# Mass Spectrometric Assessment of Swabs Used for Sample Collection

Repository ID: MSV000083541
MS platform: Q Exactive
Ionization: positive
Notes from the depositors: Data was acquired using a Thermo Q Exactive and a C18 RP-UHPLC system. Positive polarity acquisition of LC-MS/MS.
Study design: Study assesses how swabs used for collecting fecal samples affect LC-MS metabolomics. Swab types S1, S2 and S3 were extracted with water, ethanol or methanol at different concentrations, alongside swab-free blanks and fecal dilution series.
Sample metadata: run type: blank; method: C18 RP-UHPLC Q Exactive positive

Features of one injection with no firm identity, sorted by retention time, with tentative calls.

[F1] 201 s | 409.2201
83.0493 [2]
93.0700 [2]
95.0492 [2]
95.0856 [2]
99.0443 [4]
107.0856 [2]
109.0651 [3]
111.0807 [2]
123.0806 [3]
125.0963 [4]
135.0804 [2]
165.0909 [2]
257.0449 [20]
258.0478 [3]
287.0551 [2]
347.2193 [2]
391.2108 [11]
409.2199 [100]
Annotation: Tentative composition C20H34NaO7+. A better scan would help confirm this. (p = 0.81).
Peaks:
  83.0493: C5H7O+
  93.0700: C7H9+
  95.0492: C6H7O+
  95.0856: C7H11+
  99.0443: C5H7O2+
  107.0856: C8H11+
  109.0651: C7H9O+
  111.0807: C7H11O+
  165.0909: C10H13O2+
  347.2193: C19H32NaO4+ loss of CH2O3
  391.2108: C20H32NaO6+ loss of H2O
  409.2199: C20H34NaO7+ precursor

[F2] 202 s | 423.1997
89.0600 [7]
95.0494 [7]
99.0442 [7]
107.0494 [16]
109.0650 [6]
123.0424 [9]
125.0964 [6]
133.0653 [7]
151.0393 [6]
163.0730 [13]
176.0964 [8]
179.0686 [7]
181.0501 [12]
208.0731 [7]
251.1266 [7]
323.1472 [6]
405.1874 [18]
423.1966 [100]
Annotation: Formula candidates: C20H32NaO8+ (score 0.70, explains 95%). The first would be C20H32O8 as [M+Na]+. Assuming C20H32NaO8+: fragment formulas: 405.1874 C20H30NaO7+, 323.1472 C15H24NaO6+, 251.1266 C12H20NaO4+, 181.0501 C9H9O4+, 179.0686 C8H12NaO3+, 163.0730 C8H12NaO2+, 151.0393 C8H7O3+, 133.0653 C9H9O+, 123.0424 C5H8NaO2+, 109.0650 C7H9O+, 107.0494 C7H7O+, 99.0442 C5H7O2+, 95.0494 C6H7O+, 89.0600 C4H9O2+. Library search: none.

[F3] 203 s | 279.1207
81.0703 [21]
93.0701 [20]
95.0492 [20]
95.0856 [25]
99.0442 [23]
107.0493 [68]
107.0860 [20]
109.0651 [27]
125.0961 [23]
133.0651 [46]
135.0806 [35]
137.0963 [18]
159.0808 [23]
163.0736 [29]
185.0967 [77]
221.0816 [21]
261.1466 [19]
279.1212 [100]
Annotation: Ion C13H20NaO5+, likely [M+Na]+ of C13H20O5; structure open. (p = 0.77).
Peaks:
  81.0703: C6H9+ loss of C7H11NaO5
  93.0701: C7H9+ loss of C6H11NaO5
  95.0492: C6H7O+ loss of C7H13NaO4
  95.0856: C7H11+ loss of C6H9NaO5
  99.0442: C5H7O2+ loss of C8H13NaO3
  107.0493: C7H7O+ loss of C6H13NaO4
  107.0860: C8H11+ loss of C5H9NaO5
  109.0651: C7H9O+ loss of C6H11NaO4
  133.0651: C9H9O+ loss of C4H11NaO4
  137.0963: C9H13O+ loss of C4H7NaO4
  159.0808: C11H11O+ loss of C2H9NaO4
  163.0736: C8H12NaO2+ loss of C5H8O3
  185.0967: C13H13O+ loss of H7NaO4
  279.1212: C13H20NaO5+ precursor

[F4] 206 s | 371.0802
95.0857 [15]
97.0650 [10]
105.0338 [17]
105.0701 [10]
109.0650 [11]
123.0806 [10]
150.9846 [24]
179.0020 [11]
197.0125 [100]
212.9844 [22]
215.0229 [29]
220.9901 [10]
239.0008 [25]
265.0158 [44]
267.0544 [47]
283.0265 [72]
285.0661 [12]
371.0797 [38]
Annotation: By mass alone: 109.0650 C7H9O+, 105.0701 C8H9+, 97.0650 C6H9O+, 95.0857 C7H11+. Formula candidates: C16H19O8S+ (score 0.26, explains 91%). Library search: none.

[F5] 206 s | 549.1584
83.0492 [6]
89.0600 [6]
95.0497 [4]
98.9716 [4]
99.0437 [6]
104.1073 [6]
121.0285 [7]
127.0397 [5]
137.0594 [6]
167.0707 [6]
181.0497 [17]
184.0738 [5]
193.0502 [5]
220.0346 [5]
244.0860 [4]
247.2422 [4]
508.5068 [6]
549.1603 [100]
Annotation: Tentative composition C24H30NaO13+. A better scan would help confirm this. (p = 0.77).
Peaks:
  83.0492: C5H7O+
  89.0600: C4H9O2+
  95.0497: C6H7O+
  99.0437: C5H7O2+
  121.0285: C7H5O2+
  127.0397: C6H7O3+
  137.0594: C8H9O2+
  167.0707: C9H11O3+
  181.0497: C9H9O4+
  184.0738: C9H12O4+•
  193.0502: C10H9O4+
  220.0346: C9H9NaO5+•
  244.0860: C16H13NaO+•
  549.1603: C24H30NaO13+ precursor

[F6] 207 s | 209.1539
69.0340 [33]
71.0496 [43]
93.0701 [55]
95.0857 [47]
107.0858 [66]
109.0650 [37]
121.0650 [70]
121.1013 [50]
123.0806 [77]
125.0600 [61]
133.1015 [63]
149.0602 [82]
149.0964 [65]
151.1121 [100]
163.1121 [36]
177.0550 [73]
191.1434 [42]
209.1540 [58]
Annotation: Ion C13H21O2+, likely [M+H]+ of C13H20O2; structure open. (p = 0.84).
Peaks:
  69.0340: C4H5O+ loss of C9H16O
  71.0496: C4H7O+ loss of C9H14O
  93.0701: C7H9+ loss of C6H12O2
  95.0857: C7H11+ loss of C6H10O2
  107.0858: C8H11+ loss of C5H10O2
  109.0650: C7H9O+ loss of C6H12O
  121.0650: C8H9O+ loss of C5H12O
  125.0600: C7H9O2+ loss of C6H12
  149.0964: C10H13O+ loss of C3H8O
  151.1121: C10H15O+ loss of C3H6O
  163.1121: C11H15O+ loss of C2H6O
  191.1434: C13H19O+ loss of H2O
  209.1540: C13H21O2+ precursor

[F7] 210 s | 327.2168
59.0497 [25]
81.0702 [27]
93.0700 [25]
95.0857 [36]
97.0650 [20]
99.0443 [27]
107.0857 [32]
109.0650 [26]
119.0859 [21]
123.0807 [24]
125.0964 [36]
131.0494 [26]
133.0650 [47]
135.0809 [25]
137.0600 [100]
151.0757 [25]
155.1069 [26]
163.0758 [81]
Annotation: Tentative composition C18H31O5+. (p = 0.75).
Possible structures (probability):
  0.38 Antibiotic A 121, C=CC(C)(C)C1(C)OC=CC1(C)CC(=O)C(O)C(OC)C(C)O as [M+H]+
  0.04 FA 18:2+4O, CCC(O)C1CC(O)C(C=CC(O)CCCCCCCC(=O)O)O1 as [M+H-H2O]+
  0.58 none of these
Peaks:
  59.0497: C3H7O+
  81.0702: C6H9+
  93.0700: C7H9+
  95.0857: C7H11+
  97.0650: C6H9O+
  99.0443: C5H7O2+
  107.0857: C8H11+
  109.0650: C7H9O+
  119.0859: C9H11+
  131.0494: C9H7O+ loss of C9H24O4
  133.0650: C9H9O+ loss of C9H22O4
  137.0600: C8H9O2+ loss of C10H22O3
  151.0757: C9H11O2+ loss of C9H20O3
  155.1069: C9H15O2+ loss of C9H16O3
  163.0758: C10H11O2+ loss of C8H20O3

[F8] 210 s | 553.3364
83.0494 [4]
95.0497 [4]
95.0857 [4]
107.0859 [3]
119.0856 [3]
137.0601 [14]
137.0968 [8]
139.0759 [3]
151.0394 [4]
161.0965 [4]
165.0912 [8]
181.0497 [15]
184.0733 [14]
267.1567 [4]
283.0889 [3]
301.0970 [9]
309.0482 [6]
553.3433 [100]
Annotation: By mass alone: 137.0968 C9H13O+, 119.0856 C9H11+, 107.0859 C8H11+, 95.0857 C7H11+, 95.0497 C6H7O+, 83.0494 C5H7O+. No formula scored well. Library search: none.

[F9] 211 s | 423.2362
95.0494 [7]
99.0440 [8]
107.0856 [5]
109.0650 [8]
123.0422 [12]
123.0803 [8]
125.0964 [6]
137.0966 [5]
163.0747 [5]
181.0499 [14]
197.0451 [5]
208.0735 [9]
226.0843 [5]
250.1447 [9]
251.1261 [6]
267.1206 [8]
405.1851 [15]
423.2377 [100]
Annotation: By mass alone: 137.0966 C9H13O+, 109.0650 C7H9O+, 107.0856 C8H11+, 95.0494 C6H7O+. No formula scored well. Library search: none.

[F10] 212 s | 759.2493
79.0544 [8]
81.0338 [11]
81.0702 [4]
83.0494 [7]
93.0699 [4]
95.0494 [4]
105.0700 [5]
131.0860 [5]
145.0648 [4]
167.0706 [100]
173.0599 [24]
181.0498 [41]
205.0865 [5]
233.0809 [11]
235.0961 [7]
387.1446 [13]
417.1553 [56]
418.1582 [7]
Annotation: Tentative composition C37H43O17+. Another ion of the same compound would help confirm this. (p = 0.78).
Peaks:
  79.0544: C6H7+
  81.0338: C5H5O+
  83.0494: C5H7O+
  93.0699: C7H9+
  95.0494: C6H7O+
  105.0700: C8H9+
  131.0860: C10H11+
  167.0706: C9H11O3+
  173.0599: C11H9O2+
  181.0498: C9H9O4+
  205.0865: C12H13O3+
  233.0809: C13H13O4+
  235.0961: C13H15O4+
  387.1446: C21H23O7+
  417.1553: C22H25O8+

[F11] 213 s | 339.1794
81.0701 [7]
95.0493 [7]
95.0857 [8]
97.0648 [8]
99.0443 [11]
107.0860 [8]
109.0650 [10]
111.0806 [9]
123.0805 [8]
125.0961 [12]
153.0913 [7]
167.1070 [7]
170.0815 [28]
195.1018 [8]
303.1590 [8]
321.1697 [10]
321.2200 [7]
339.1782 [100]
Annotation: Precursor loses H2O to 321.1697, 2 H2O to 303.1590. By mass alone: 111.0806 C7H11O+, 109.0650 C7H9O+, 107.0860 C8H11+, 99.0443 C5H7O2+, 95.0857 C7H11+, 95.0493 C6H7O+, 81.0701 C6H9+. No formula scored well. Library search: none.

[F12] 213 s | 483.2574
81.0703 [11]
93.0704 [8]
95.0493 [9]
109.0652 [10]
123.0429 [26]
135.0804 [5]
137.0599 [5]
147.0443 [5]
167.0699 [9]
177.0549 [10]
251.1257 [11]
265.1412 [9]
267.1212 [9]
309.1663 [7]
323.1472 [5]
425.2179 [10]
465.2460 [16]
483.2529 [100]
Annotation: Precursor loses H2O to 465.2460. By mass alone: 109.0652 C7H9O+, 95.0493 C6H7O+, 93.0704 C7H9+, 81.0703 C6H9+. No formula scored well. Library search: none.

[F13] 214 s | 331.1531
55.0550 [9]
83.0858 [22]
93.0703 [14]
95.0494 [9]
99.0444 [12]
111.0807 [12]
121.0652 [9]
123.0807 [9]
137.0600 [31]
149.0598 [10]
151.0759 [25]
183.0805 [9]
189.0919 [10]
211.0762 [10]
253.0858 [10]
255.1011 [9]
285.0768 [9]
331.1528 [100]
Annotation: Ion C19H23O5+, likely [M+H]+ of C19H22O5; structure open. (p = 0.73).
Peaks:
  55.0550: C4H7+
  83.0858: C6H11+
  93.0703: C7H9+
  95.0494: C6H7O+
  99.0444: C5H7O2+
  111.0807: C7H11O+
  121.0652: C8H9O+
  137.0600: C8H9O2+ loss of C11H14O3
  149.0598: C9H9O2+ loss of C10H14O3
  151.0759: C9H11O2+ loss of C10H12O3
  183.0805: C13H11O+ loss of C6H12O4
  189.0919: C12H13O2+ loss of C7H10O3
  211.0762: C14H11O2+ loss of C5H12O3
  253.0858: C16H13O3+ loss of C3H10O2
  255.1011: C16H15O3+ loss of C3H8O2
  331.1528: C19H23O5+ precursor

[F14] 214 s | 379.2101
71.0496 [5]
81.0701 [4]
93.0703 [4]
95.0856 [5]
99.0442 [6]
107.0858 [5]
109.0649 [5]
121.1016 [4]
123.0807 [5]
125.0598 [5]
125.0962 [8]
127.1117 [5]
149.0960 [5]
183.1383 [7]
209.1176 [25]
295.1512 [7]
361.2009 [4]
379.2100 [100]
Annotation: Tentative composition C19H32NaO6+. Another ion of the same compound would help confirm this. (p = 0.65).
Peaks:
  71.0496: C4H7O+
  81.0701: C6H9+
  93.0703: C7H9+
  95.0856: C7H11+
  99.0442: C5H7O2+
  107.0858: C8H11+
  109.0649: C7H9O+
  125.0598: C7H9O2+
  127.1117: C8H15O+
  149.0960: C10H13O+
  183.1383: C11H19O2+ loss of C8H13NaO4
  209.1176: C12H17O3+ loss of C7H15NaO3
  295.1512: C14H24NaO5+ loss of C5H8O
  361.2009: C19H30NaO5+ loss of H2O
  379.2100: C19H32NaO6+ precursor

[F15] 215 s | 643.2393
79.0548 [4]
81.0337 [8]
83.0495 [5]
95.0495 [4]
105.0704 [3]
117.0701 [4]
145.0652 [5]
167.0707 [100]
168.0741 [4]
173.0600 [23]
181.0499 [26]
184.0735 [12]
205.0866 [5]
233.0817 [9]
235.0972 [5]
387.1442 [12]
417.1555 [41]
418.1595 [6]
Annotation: Ion C33H39O13+, likely [M+H]+ of C33H38O13; structure open. (p = 0.81).
Peaks:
  79.0548: C6H7+
  81.0337: C5H5O+
  83.0495: C5H7O+
  95.0495: C6H7O+
  145.0652: C10H9O+
  167.0707: C9H11O3+
  173.0600: C11H9O2+
  181.0499: C9H9O4+
  184.0735: C9H12O4+•
  205.0866: C12H13O3+
  233.0817: C13H13O4+
  235.0972: C13H15O4+
  387.1442: C21H23O7+
  417.1555: C22H25O8+
